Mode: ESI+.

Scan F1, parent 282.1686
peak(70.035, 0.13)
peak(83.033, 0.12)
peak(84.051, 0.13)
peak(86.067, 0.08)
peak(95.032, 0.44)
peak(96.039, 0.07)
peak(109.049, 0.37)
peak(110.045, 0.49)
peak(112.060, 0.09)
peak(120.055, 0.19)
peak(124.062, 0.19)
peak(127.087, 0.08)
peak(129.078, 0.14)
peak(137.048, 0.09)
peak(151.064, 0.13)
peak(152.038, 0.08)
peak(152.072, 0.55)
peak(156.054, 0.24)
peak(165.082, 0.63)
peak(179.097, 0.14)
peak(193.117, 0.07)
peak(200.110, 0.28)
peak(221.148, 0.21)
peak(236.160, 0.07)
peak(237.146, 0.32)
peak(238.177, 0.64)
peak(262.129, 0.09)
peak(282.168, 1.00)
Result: Neutral losses: CH3NO to 237.146. Low-mass fragments fit 109.049 C3H9O4+. Elutes at 1.3 min.

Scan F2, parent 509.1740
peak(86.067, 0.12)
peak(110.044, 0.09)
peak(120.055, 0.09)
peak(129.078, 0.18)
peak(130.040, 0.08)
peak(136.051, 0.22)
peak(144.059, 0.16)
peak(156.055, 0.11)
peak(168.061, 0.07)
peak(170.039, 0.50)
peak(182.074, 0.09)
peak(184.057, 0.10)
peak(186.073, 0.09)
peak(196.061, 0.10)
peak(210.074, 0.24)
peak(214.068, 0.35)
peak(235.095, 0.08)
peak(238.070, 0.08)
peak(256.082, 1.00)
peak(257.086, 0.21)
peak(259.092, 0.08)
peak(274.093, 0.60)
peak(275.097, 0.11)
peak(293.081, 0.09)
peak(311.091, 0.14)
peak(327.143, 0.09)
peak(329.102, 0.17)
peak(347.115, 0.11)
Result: Low-mass fragments fit 156.055 C9H6N3+, 120.055 C6H6N3+. Elutes at 1.3 min.

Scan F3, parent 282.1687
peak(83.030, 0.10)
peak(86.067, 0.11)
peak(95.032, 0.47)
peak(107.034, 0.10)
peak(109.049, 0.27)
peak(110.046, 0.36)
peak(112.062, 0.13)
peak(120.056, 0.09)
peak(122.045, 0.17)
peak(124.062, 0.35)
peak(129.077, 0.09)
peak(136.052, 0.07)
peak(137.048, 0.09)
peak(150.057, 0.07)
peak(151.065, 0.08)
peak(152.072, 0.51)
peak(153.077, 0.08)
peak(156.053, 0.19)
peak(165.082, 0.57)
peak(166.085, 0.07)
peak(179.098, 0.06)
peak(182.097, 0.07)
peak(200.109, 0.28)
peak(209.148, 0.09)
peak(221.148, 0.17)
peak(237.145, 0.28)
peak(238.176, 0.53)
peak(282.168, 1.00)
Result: Low-mass fragments fit 107.034 C3H7O4+. Elutes at 1.4 min.

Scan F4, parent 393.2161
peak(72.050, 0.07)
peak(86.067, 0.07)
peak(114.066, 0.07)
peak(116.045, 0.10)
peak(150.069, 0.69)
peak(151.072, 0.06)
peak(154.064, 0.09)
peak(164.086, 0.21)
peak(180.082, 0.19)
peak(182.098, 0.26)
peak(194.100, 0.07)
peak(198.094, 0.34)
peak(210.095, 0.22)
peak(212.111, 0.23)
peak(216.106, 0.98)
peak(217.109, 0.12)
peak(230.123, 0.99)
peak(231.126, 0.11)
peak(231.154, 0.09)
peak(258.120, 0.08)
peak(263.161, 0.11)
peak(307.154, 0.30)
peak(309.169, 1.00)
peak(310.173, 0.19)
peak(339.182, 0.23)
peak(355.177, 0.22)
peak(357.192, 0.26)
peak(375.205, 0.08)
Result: Neutral losses: 3 H2O to 339.182. Low-mass fragments fit 114.066 C4H8N3O+. Elutes at 1.4 min.

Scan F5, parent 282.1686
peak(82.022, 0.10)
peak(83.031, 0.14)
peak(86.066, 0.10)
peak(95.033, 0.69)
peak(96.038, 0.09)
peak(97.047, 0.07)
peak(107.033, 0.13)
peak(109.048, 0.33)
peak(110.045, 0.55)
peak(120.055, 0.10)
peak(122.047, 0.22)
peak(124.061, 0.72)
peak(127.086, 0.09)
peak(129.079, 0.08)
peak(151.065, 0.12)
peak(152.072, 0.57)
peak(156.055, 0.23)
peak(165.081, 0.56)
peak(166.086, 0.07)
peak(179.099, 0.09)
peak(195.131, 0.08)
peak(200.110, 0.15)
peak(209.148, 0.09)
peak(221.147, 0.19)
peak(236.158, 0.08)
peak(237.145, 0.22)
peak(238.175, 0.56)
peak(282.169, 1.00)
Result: Low-mass fragments fit 120.055 C6H6N3+, 107.033 C3H7O4+. Elutes at 1.4 min.

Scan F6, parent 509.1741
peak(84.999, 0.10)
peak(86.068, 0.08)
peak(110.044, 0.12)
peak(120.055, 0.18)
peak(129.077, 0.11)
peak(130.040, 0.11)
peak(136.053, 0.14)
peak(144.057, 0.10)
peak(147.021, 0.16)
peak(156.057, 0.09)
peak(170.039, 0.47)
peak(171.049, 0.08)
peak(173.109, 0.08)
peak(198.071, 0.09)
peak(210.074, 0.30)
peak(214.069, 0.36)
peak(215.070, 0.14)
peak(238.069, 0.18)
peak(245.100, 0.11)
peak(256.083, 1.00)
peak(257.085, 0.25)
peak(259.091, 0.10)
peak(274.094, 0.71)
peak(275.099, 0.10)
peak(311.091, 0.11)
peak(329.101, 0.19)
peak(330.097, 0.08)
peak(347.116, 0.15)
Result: Low-mass fragments fit 130.040 C7H4N3+, 120.055 C6H6N3+. Elutes at 1.5 min.

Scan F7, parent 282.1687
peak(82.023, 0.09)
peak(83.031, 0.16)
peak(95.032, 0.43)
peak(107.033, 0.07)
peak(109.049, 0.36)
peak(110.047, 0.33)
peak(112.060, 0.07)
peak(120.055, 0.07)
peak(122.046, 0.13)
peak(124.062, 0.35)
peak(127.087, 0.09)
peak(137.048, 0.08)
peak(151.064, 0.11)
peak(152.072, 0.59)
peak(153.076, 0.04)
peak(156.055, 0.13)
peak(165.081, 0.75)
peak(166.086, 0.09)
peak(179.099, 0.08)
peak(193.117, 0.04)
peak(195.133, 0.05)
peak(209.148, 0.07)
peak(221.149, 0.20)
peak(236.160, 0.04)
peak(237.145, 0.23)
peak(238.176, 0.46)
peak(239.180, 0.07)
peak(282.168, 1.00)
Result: Low-mass fragments fit 120.055 C6H6N3+, 109.049 C3H9O4+, 107.033 C3H7O4+. Elutes at 1.5 min.

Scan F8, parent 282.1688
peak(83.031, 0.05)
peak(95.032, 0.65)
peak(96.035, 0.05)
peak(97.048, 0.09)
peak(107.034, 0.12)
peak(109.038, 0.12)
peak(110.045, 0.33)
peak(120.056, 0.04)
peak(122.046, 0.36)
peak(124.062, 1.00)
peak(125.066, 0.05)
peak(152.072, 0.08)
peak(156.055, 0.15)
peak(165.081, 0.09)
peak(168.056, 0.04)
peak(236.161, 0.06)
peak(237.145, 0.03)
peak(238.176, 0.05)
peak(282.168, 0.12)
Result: Low-mass fragments fit 156.055 C9H6N3+, 107.034 C3H7O4+. Elutes at 1.6 min.

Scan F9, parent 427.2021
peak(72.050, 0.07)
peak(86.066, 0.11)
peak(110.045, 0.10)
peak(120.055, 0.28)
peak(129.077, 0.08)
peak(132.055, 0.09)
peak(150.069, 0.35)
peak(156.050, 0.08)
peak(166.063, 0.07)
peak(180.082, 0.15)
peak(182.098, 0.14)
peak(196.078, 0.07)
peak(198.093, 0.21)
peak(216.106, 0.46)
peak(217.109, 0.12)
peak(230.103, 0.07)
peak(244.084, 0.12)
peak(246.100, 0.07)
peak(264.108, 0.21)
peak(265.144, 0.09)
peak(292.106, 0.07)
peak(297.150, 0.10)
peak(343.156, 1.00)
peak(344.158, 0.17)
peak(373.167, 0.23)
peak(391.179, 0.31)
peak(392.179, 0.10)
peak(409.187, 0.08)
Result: Neutral losses: 2 H2O to 391.179. Low-mass fragments fit 132.055 C7H6N3+, 120.055 C6H6N3+. Elutes at 1.6 min.

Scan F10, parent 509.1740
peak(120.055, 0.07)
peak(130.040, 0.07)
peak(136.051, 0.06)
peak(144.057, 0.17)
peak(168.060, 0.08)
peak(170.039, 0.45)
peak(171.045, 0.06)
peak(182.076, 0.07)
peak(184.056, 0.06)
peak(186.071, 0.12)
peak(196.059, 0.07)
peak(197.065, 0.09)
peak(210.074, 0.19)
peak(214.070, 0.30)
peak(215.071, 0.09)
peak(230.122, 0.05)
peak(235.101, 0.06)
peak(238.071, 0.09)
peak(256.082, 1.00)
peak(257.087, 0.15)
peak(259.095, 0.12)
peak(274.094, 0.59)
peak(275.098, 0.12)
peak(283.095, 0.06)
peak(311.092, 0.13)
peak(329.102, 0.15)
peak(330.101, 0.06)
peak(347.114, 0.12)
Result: Low-mass fragments fit 130.040 C7H4N3+, 120.055 C6H6N3+. Elutes at 1.6 min.

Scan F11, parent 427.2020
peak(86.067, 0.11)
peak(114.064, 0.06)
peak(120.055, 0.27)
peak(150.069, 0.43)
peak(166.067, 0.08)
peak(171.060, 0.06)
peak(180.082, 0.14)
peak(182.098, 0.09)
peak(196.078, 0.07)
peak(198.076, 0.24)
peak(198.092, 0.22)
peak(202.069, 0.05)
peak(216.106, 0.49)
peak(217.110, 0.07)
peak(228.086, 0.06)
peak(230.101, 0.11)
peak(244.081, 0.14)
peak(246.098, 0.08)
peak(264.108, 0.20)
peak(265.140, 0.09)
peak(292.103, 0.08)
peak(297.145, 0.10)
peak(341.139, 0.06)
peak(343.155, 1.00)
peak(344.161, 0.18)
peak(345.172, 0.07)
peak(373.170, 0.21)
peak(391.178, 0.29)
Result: Neutral losses: 3 H2O to 373.170. Low-mass fragments fit 120.055 C6H6N3+. Elutes at 1.6 min.

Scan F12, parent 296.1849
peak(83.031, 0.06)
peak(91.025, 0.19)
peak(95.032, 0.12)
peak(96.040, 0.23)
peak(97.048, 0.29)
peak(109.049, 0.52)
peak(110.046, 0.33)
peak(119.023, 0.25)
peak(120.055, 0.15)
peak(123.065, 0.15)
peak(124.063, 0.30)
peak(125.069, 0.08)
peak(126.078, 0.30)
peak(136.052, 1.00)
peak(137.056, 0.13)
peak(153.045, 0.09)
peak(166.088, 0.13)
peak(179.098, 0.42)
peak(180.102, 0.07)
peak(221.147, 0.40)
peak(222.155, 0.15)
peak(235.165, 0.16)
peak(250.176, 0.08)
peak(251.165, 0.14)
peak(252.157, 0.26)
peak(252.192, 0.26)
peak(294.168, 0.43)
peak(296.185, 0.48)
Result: Low-mass fragments fit 120.055 C6H6N3+, 109.049 C3H9O4+. Formula candidates: C16H26NO4+ (score 0.23, explains 35%). Elutes at 1.6 min.

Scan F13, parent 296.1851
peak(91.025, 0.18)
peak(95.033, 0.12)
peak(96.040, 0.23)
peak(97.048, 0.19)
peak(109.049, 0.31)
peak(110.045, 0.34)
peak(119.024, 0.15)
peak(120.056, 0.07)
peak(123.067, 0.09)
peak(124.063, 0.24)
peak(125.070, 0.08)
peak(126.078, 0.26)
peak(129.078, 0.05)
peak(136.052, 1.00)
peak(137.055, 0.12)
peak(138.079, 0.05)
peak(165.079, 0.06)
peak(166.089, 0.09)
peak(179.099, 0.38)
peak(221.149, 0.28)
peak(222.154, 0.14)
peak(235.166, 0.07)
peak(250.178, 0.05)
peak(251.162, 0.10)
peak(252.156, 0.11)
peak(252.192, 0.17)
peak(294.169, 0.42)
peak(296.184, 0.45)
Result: Neutral losses: CH3NO to 251.162. Low-mass fragments fit 109.049 C3H9O4+. Elutes at 1.7 min.

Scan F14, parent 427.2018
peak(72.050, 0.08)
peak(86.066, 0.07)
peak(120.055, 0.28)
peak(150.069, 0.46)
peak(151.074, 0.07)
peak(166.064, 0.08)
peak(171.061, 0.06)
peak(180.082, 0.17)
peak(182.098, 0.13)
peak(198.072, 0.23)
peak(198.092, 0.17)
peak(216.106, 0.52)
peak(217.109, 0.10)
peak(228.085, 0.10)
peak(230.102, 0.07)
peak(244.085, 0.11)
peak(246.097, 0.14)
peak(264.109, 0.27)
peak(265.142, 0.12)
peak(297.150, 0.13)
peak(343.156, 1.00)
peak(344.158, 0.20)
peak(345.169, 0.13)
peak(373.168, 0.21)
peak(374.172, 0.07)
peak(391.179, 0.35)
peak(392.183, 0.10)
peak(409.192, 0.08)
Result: Neutral losses: 2 H2O to 391.179, 3 H2O to 373.168. Low-mass fragments fit 120.055 C6H6N3+. Elutes at 1.7 min.

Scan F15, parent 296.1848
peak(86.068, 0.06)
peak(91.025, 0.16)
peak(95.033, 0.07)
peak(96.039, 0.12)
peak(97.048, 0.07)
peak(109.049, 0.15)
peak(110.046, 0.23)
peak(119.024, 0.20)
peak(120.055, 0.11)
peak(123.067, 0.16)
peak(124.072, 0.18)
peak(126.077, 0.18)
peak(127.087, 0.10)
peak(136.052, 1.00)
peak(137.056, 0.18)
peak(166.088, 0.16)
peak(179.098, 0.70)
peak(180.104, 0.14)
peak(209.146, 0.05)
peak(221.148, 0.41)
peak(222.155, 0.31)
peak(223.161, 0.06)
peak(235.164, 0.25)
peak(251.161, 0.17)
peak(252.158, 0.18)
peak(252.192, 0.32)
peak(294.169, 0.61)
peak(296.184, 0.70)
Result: Low-mass fragments fit 120.055 C6H6N3+, 109.049 C3H9O4+. Elutes at 1.7 min.

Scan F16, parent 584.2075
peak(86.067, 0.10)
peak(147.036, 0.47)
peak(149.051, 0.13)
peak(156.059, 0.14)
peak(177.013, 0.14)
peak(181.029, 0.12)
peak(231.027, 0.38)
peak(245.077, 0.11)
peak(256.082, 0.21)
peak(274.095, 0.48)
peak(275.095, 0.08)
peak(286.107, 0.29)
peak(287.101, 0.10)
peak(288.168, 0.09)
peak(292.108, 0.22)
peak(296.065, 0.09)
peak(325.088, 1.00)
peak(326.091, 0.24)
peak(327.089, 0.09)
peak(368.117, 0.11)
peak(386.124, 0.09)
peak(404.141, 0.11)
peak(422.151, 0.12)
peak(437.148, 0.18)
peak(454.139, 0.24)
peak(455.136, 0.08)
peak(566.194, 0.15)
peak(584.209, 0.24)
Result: Neutral losses: H2O to 566.194, C6H12O6 to 404.141. Formula candidates: C29H34N3O8S+ (score 0.13, explains 97%). Elutes at 1.8 min.

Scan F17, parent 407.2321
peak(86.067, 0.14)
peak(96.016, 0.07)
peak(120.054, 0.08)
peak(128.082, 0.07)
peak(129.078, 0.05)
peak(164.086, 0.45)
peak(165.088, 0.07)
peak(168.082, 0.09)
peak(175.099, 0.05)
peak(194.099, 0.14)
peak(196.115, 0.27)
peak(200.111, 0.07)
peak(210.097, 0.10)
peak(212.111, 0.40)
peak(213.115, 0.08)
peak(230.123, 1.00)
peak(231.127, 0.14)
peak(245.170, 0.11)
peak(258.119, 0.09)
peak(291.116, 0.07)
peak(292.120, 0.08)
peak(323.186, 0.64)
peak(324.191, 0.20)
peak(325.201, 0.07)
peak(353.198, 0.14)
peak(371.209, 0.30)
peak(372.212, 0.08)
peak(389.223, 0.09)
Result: Neutral losses: 2 H2O to 371.209, 3 H2O to 353.198. Elutes at 1.8 min.

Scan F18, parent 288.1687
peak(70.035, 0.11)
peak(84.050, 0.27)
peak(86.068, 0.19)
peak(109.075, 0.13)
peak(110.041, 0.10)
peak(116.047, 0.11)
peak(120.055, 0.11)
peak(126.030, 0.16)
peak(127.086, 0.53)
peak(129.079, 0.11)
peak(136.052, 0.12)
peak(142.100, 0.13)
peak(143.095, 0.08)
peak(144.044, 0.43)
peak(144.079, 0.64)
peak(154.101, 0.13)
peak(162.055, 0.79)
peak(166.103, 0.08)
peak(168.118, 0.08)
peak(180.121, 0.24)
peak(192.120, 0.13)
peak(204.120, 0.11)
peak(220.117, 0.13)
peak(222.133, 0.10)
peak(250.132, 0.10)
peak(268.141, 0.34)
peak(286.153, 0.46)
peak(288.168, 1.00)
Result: Low-mass fragments fit 120.055 C6H6N3+, 109.075 C6H9N2+. Elutes at 1.8 min.

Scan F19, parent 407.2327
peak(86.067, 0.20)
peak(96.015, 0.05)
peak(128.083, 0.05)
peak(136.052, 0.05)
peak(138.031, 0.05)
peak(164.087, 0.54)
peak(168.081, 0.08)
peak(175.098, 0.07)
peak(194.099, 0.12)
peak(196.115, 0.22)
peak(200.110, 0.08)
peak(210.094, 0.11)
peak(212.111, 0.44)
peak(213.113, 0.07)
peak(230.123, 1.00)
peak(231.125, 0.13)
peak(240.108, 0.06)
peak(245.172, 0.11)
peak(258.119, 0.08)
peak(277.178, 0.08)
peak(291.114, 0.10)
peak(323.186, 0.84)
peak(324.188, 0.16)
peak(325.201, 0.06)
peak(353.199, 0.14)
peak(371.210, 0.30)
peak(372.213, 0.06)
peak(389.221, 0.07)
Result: Neutral losses: 2 H2O to 371.210, 3 H2O to 353.199. Elutes at 1.8 min.

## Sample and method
Source: Cortinarius californicus
Mass spectrometer: impact HD
This injection: setting: wild collected, mushroom festival, rural; extract: methanol; material: mushroom fruiting body tissue
Title: Mount Pisgah Mushrooms 2019 Samples
Repository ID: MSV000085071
